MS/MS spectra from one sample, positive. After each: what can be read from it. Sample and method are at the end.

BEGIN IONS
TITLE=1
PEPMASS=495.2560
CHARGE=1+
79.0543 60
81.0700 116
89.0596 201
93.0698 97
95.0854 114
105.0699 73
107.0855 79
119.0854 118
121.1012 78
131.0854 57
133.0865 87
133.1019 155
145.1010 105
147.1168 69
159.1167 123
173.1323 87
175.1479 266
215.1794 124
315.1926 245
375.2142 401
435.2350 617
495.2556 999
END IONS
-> C24H40NaO9+; most likely C24H40O9 as [M+Na]+. No structure assigned. Retention 5.7 min.
Peak assignments: 495.2556 = precursor; 435.2350 = C22H36NaO7+ (loss of C2H4O2); 375.2142 = C20H32NaO5+; 315.1926 = C18H28NaO3+; 215.1794 = C16H23+; 175.1479 = C13H19+; 173.1323 = C13H17+; 159.1167 = C12H15+; 147.1168 = C11H15+; 145.1010 = C11H13+; 131.0854 = C10H11+; 121.1012 = C9H13+; 119.0854 = C9H11+; 107.0855 = C8H11+; 105.0699 = C8H9+; 95.0854 = C7H11+; 93.0698 = C7H9+; 89.0596 = C4H9O2+; 81.0700 = C6H9+; 79.0543 = C6H7+

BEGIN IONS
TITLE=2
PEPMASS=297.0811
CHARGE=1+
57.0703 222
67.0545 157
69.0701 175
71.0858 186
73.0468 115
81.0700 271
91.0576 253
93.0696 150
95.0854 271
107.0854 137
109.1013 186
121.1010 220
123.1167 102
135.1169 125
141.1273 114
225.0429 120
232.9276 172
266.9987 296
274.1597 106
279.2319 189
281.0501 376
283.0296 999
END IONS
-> Reads as metal adduct ion. Retention 5.8 min.

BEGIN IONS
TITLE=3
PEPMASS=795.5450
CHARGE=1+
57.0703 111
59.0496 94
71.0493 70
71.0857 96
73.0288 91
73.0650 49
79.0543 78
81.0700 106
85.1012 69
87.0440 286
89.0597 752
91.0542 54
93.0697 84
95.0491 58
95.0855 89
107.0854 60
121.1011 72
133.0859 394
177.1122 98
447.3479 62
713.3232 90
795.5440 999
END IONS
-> [M+Na]+ of C39H80O14; best candidate, uncertain: CC(O)COC(C)COC(C)COC(C)COC(C)COC(C)COC(C)COC(C)COC(C)COC(C)COC(C)COC(C)COC(C)CO. Likely class: Organooxygen compounds. This ion alone may not settle the call. Retention 6.1 min.
Peak assignments: 795.5440 = precursor; 177.1122 = C8H17O4+; 121.1011 = C9H13+; 107.0854 = C8H11+; 95.0855 = C7H11+; 95.0491 = C6H7O+; 93.0697 = C7H9+; 91.0542 = C7H7+; 89.0597 = C4H9O2+; 87.0440 = C4H7O2+; 85.1012 = C6H13+; 81.0700 = C6H9+; 79.0543 = C6H7+; 73.0650 = C4H9O+; 73.0288 = C3H5O2+; 71.0857 = C5H11+; 71.0493 = C4H7O+; 59.0496 = C3H7O+; 57.0703 = C4H9+

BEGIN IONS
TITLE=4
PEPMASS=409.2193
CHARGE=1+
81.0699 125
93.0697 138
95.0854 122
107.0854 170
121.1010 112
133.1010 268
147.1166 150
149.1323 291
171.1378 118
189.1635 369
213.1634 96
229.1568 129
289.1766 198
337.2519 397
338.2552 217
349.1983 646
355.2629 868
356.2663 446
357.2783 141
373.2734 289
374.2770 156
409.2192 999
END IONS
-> C20H34NaO7+; most likely C20H34O7 as [M+Na]+. No structure assigned. A better scan would help confirm this. Retention 5.7 min.
Peak assignments: 409.2192 = precursor; 349.1983 = C18H30NaO5+ (loss of C2H4O2); 289.1766 = C16H26NaO3+; 229.1568 = C14H22NaO+; 213.1634 = C16H21+; 189.1635 = C14H21+; 171.1378 = C10H19O2+; 149.1323 = C11H17+; 147.1166 = C11H15+; 121.1010 = C9H13+; 107.0854 = C8H11+; 95.0854 = C7H11+; 93.0697 = C7H9+; 81.0699 = C6H9+

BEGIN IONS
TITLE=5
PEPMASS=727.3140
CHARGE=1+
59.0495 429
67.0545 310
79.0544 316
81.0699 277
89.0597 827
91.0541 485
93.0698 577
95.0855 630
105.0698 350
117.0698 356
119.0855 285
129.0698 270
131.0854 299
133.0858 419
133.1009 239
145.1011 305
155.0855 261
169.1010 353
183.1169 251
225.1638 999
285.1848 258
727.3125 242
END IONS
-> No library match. Tentative formulas, best first: C35H51O16+ (score 0.45, explains 100%); C30H51N2O18+ (score 0.21, explains 100%); C33H52NaO16+ (score 0.10, explains 100%). By mass alone: 169.1010 C13H13+, 155.0855 C12H11+, 145.1011 C11H13+, 131.0854 C10H11+, 129.0698 C10H9+, 119.0855 C9H11+, 117.0698 C9H9+, 105.0698 C8H9+, 95.0855 C7H11+, 93.0698 C7H9+, 91.0541 C7H7+, 89.0597 C4H9O2+, 81.0699 C6H9+, 79.0544 C6H7+, 67.0545 C5H7+, 59.0495 C3H7O+. Often a marker: 91.0541 (benzyl or tropylium), 89.0597 (polyethylene glycol unit); isomers are possible. Retention 5.8 min.

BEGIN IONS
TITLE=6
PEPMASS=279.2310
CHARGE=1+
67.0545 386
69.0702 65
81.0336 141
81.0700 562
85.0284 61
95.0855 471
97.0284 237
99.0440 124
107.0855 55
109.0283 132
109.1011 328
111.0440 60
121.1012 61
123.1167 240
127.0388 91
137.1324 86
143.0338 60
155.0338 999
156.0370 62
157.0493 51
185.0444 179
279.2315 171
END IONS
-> Ion formula C18H31O2+; adduct and structure open. Retention 6.1 min.
Peak assignments: 279.2315 = precursor; 137.1324 = C10H17+; 123.1167 = C9H15+; 121.1012 = C9H13+; 111.0440 = C6H7O2+; 109.1011 = C8H13+; 109.0283 = C6H5O2+; 107.0855 = C8H11+; 99.0440 = C5H7O2+; 97.0284 = C5H5O2+; 95.0855 = C7H11+; 85.0284 = C4H5O2+; 81.0700 = C6H9+; 81.0336 = C5H5O+; 69.0702 = C5H9+; 67.0545 = C5H7+

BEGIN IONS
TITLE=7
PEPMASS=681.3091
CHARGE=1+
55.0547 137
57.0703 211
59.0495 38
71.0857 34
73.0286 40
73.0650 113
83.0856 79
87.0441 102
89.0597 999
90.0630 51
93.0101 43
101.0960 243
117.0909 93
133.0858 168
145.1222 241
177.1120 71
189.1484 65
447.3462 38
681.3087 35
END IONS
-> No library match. Tentative formulas, best first: C34H49O14+ (score 0.62, explains 89%). Top candidate: [M+H]+ of C34H48O14. Under C34H49O14+: fragment formulas: 189.1484 C10H21O3+, 177.1120 C8H17O4+, 145.1222 C8H17O2+, 117.0909 C6H13O2+, 101.0960 C6H13O+, 89.0597 C4H9O2+, 87.0441 C4H7O2+, 83.0856 C6H11+, 73.0650 C4H9O+, 73.0286 C3H5O2+, 57.0703 C4H9+, 55.0547 C4H7+. Retention 6.0 min.

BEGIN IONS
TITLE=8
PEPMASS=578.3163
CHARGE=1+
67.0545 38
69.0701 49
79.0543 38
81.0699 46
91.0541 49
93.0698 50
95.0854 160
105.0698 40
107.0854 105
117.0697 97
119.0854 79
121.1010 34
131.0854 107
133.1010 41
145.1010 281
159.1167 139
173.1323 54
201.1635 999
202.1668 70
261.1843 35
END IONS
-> Tentative composition C27H48NO12+. Retention 5.9 min.
Peak assignments: 201.1635 = C15H21+; 173.1323 = C13H17+; 159.1167 = C12H15+; 145.1010 = C11H13+; 131.0854 = C10H11+; 119.0854 = C9H11+; 117.0697 = C9H9+; 107.0854 = C8H11+; 105.0698 = C8H9+; 95.0854 = C7H11+; 93.0698 = C7H9+; 91.0541 = C7H7+; 81.0699 = C6H9+; 69.0701 = C5H9+

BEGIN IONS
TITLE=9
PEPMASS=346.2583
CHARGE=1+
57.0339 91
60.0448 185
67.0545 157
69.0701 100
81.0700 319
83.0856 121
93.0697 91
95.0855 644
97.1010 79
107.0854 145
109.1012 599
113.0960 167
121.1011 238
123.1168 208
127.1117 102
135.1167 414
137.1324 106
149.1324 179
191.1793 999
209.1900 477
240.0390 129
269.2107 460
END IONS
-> C18H36NO5+; most likely C18H32O5 as [M+NH4]+. No structure assigned. Retention 6.0 min.
Peak assignments: 269.2107 = C16H29O3+ (loss of C2H7NO2); 209.1900 = C14H25O+; 149.1324 = C11H17+; 137.1324 = C10H17+; 135.1167 = C10H15+; 127.1117 = C8H15O+; 123.1168 = C9H15+; 121.1011 = C9H13+; 113.0960 = C7H13O+; 109.1012 = C8H13+; 107.0854 = C8H11+; 97.1010 = C7H13+; 95.0855 = C7H11+; 93.0697 = C7H9+; 83.0856 = C6H11+; 81.0700 = C6H9+; 69.0701 = C5H9+; 67.0545 = C5H7+; 57.0339 = C3H5O+

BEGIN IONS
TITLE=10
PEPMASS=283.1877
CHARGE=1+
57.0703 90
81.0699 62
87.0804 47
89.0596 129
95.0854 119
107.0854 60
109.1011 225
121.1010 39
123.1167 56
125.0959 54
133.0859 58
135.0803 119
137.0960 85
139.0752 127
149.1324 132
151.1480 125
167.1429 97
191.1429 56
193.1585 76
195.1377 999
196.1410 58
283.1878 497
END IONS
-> C14H28NaO4+; most likely C14H28O4 as [M+Na]+. No structure assigned. A better scan would help confirm this. Retention 5.9 min.
Peak assignments: 283.1878 = precursor; 195.1377 = C12H19O2+ (loss of C2H9NaO2); 193.1585 = C13H21O+ (loss of CH7NaO3); 191.1429 = C13H19O+ (loss of CH9NaO3); 167.1429 = C11H19O+; 151.1480 = C11H19+; 149.1324 = C11H17+; 139.0752 = C8H11O2+; 137.0960 = C9H13O+; 135.0803 = C9H11O+; 125.0959 = C8H13O+; 123.1167 = C9H15+; 109.1011 = C8H13+; 107.0854 = C8H11+; 95.0854 = C7H11+; 87.0804 = C5H11O+; 81.0699 = C6H9+; 57.0703 = C4H9+

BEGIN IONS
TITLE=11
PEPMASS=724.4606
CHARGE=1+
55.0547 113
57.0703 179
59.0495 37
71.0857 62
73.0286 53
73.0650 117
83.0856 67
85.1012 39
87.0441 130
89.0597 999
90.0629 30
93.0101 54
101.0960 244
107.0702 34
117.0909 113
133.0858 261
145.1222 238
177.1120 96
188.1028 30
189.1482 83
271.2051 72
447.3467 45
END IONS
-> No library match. Tentative formulas, best first: C32H71NO14P+ (score 0.55, explains 97%); C39H66NO11+ (score 0.45, explains 97%). Under C32H71NO14P+: main product ions: 271.2051 C19H27O+, 189.1482 C10H21O3+, 177.1120 C8H17O4+, 145.1222 C8H17O2+, 117.0909 C6H13O2+, 101.0960 C6H13O+, 89.0597 C4H9O2+, 87.0441 C4H7O2+, 83.0856 C6H11+, 73.0650 C4H9O+, 73.0286 C3H5O2+, 71.0857 C5H11+, 57.0703 C4H9+, 55.0547 C4H7+. Retention 6.0 min.

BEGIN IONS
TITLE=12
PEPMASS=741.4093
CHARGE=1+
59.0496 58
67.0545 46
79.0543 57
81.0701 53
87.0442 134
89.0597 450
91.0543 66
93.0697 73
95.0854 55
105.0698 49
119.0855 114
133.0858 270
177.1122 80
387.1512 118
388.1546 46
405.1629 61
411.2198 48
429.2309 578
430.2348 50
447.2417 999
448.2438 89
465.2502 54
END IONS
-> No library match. Formula: undetermined. By mass alone: 119.0855 C9H11+, 95.0854 C7H11+, 93.0697 C7H9+, 91.0543 C7H7+, 89.0597 C4H9O2+, 87.0442 C4H7O2+, 81.0701 C6H9+, 79.0543 C6H7+, 59.0496 C3H7O+. Often a marker: 89.0597 (polyethylene glycol unit); isomers are possible. Retention 5.8 min.

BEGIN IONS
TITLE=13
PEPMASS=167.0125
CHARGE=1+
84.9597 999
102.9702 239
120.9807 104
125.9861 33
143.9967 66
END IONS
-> Probably not a sample metabolite as such: calcium adduct ion, CaC5H7N2O2+. Retention 5.9 min.

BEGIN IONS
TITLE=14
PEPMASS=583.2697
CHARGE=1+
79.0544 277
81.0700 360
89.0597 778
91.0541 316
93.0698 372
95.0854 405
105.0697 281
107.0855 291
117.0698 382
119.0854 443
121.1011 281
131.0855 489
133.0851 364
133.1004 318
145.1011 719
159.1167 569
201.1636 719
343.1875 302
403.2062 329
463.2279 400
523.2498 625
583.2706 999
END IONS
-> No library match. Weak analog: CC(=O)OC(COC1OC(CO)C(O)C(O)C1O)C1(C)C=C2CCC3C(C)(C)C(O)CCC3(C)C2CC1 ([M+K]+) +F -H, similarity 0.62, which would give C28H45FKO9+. Tentative formulas, best first: C24H43N2O14+ (score 0.45, explains 100%). Losses from the precursor: C2H4O2 to 523.2498, C6H12O6 to 403.2062. By mass alone: 159.1167 C12H15+, 145.1011 C11H13+, 131.0855 C10H11+, 121.1011 C9H13+, 119.0854 C9H11+, 117.0698 C9H9+, 107.0855 C8H11+, 105.0697 C8H9+, 95.0854 C7H11+, 93.0698 C7H9+, 91.0541 C7H7+, 89.0597 C4H9O2+, 81.0700 C6H9+, 79.0544 C6H7+. Often a marker: 91.0541 (benzyl or tropylium), 89.0597 (polyethylene glycol unit); isomers are possible. Retention 5.8 min.

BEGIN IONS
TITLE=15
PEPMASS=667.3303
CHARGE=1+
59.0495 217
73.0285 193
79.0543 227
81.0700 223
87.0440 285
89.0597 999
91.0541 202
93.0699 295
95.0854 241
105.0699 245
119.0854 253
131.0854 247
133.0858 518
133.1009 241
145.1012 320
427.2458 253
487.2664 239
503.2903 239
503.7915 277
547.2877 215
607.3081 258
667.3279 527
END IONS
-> C32H52NaO13+; most likely C32H52O13 as [M+Na]+. No structure assigned. This ion alone may not settle the call. Retention 6.0 min.
Peak assignments: 667.3279 = precursor; 607.3081 = C30H48NaO11+ (loss of C2H4O2); 487.2664 = C26H40NaO7+; 427.2458 = C24H36NaO5+; 145.1012 = C11H13+; 131.0854 = C10H11+; 119.0854 = C9H11+; 105.0699 = C8H9+; 95.0854 = C7H11+; 93.0699 = C7H9+; 91.0541 = C7H7+; 89.0597 = C4H9O2+; 87.0440 = C4H7O2+; 81.0700 = C6H9+; 79.0543 = C6H7+; 73.0285 = C3H5O2+; 59.0495 = C3H7O+

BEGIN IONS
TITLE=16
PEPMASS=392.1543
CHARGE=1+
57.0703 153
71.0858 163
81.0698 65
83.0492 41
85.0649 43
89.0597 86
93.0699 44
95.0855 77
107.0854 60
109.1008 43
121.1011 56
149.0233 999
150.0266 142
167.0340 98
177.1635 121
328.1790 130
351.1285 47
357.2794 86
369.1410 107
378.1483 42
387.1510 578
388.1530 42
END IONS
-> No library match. Formula: undetermined. By mass alone: 121.1011 C9H13+, 107.0854 C8H11+, 95.0855 C7H11+, 89.0597 C4H9O2+, 81.0698 C6H9+, 71.0858 C5H11+, 57.0703 C4H9+. Retention 5.7 min.

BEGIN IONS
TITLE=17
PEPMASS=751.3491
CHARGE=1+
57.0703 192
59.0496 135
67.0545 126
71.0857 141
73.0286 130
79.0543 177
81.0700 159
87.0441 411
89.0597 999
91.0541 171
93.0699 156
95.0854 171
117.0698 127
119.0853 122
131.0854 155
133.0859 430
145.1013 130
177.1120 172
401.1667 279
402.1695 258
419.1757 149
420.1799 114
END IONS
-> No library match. Tentative formulas, best first: C33H55N2O17+ (score 0.30, explains 100%). By mass alone: 145.1013 C11H13+, 131.0854 C10H11+, 119.0853 C9H11+, 117.0698 C9H9+, 95.0854 C7H11+, 93.0699 C7H9+, 91.0541 C7H7+, 89.0597 C4H9O2+, 87.0441 C4H7O2+, 81.0700 C6H9+, 79.0543 C6H7+, 73.0286 C3H5O2+, 71.0857 C5H11+, 67.0545 C5H7+, 59.0496 C3H7O+, 57.0703 C4H9+. Often a marker: 91.0541 (benzyl or tropylium), 89.0597 (polyethylene glycol unit); isomers are possible. Retention 6.1 min.

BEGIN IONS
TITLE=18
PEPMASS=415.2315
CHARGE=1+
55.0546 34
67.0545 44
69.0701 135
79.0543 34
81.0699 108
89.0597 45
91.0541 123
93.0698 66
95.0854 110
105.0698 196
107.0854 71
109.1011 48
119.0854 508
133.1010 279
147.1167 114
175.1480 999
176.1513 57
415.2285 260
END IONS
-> C21H35O8+; most likely C21H34O8 as [M+H]+. No structure assigned. Retention 5.8 min.
Peak assignments: 415.2285 = precursor; 175.1480 = C13H19+; 147.1167 = C11H15+; 119.0854 = C9H11+; 109.1011 = C8H13+; 107.0854 = C8H11+; 105.0698 = C8H9+; 95.0854 = C7H11+; 93.0698 = C7H9+; 91.0541 = C7H7+; 89.0597 = C4H9O2+; 81.0699 = C6H9+; 69.0701 = C5H9+; 67.0545 = C5H7+
Possible structures for C21H34O8 [M+H]+ (probability): CC(=O)OC(C)C=CC1=C(C)CC(OC2OC(CO)C(O)C(O)C2O)CC1(C)C (in silico), p=11%; something else, p=89%

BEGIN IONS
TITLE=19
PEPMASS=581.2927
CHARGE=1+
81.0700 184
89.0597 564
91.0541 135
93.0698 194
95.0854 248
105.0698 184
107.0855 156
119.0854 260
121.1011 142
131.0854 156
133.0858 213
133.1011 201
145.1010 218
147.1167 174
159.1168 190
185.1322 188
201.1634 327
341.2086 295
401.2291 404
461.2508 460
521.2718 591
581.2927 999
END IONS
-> Tentative composition C28H46NaO11+. This ion alone may not settle the call. Retention 5.9 min.
Peak assignments: 581.2927 = precursor; 521.2718 = C26H42NaO9+ (loss of C2H4O2); 401.2291 = C22H34NaO5+; 341.2086 = C20H30NaO3+; 201.1634 = C15H21+; 185.1322 = C14H17+; 159.1168 = C12H15+; 147.1167 = C11H15+; 145.1010 = C11H13+; 131.0854 = C10H11+; 121.1011 = C9H13+; 119.0854 = C9H11+; 107.0855 = C8H11+; 105.0698 = C8H9+; 95.0854 = C7H11+; 93.0698 = C7H9+; 91.0541 = C7H7+; 89.0597 = C4H9O2+; 81.0700 = C6H9+

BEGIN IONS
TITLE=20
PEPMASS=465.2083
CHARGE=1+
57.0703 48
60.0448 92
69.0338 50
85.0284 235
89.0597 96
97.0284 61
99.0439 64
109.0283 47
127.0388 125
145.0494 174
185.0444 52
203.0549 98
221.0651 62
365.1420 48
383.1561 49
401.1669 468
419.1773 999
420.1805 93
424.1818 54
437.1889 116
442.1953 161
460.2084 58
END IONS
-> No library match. Tentative formulas, best first: C19H33N2O11+ (score 0.12, explains 87%). By mass alone: 97.0284 C5H5O2+, 89.0597 C4H9O2+, 85.0284 C4H5O2+, 60.0448 C2H6NO+. Retention 5.9 min.

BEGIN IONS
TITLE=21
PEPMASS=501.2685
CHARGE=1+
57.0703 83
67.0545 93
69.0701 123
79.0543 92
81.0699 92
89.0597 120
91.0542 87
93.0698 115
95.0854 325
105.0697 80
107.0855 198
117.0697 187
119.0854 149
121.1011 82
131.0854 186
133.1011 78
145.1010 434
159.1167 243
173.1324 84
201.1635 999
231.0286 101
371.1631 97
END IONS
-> C25H41O10+; most likely C25H40O10 as [M+H]+. No structure assigned. Retention 6.0 min.
Peak assignments: 231.0286 = C12H7O5+; 201.1635 = C15H21+; 173.1324 = C13H17+; 159.1167 = C12H15+; 145.1010 = C11H13+; 131.0854 = C10H11+; 121.1011 = C9H13+; 119.0854 = C9H11+; 117.0697 = C9H9+; 107.0855 = C8H11+; 105.0697 = C8H9+; 95.0854 = C7H11+; 93.0698 = C7H9+; 91.0542 = C7H7+; 89.0597 = C4H9O2+; 81.0699 = C6H9+; 79.0543 = C6H7+; 69.0701 = C5H9+; 67.0545 = C5H7+; 57.0703 = C4H9+

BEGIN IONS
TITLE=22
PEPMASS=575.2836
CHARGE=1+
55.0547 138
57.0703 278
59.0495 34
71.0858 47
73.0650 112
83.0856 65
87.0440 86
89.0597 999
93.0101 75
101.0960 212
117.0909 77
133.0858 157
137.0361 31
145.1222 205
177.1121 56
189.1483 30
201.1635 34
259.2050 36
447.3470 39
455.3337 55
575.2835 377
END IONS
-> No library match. Tentative formulas, best first: C31H43O10+ (score 0.70, explains 86%); C24H48O13P+ (score 0.10, explains 93%). Under C31H43O10+: main product ions: 177.1121 C8H17O4+, 145.1222 C8H17O2+, 117.0909 C6H13O2+, 101.0960 C6H13O+, 89.0597 C4H9O2+, 87.0440 C4H7O2+, 83.0856 C6H11+, 73.0650 C4H9O+, 71.0858 C5H11+, 57.0703 C4H9+, 55.0547 C4H7+. Retention 6.1 min.

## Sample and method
Source: Homo sapiens
MS platform: Q Exactive
Study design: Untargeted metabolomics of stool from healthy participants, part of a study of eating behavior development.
Method: C18 RP-UHPLC, Q Exactive, positive mode
Material: stool
Clinical group: healthy
Extract: ethanol-water (9:1)
Title: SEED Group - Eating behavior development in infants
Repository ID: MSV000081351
